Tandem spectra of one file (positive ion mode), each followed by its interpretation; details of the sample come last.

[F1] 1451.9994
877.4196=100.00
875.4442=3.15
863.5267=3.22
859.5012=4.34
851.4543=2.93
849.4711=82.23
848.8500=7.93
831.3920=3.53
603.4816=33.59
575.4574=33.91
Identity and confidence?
Best ion formula, uncertain: C79H146NaO17P2+. A better scan would help confirm this. Much of the strong signal is not assigned to this ion. RT 25.5 min.

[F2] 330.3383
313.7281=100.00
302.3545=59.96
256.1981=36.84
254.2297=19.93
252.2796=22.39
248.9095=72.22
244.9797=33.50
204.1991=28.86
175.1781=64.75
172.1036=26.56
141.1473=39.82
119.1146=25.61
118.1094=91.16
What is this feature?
Ion formula C20H44NO2+; adduct and structure open. Much of the strong signal is not assigned to this ion. RT 25.5 min.

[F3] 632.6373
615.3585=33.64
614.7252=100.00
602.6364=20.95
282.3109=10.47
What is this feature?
Ion formula C42H82NO2+; adduct and structure open. A better scan would help confirm this. Much of the strong signal is not assigned to this ion. RT 25.5 min.

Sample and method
Source: Homo sapiens
Acquired on: LTQ Orbitrap Velos
Material: cells
Treatment: viral protein NSP11 plasmid
Strain: HEK293T
Time: 48 h
Study: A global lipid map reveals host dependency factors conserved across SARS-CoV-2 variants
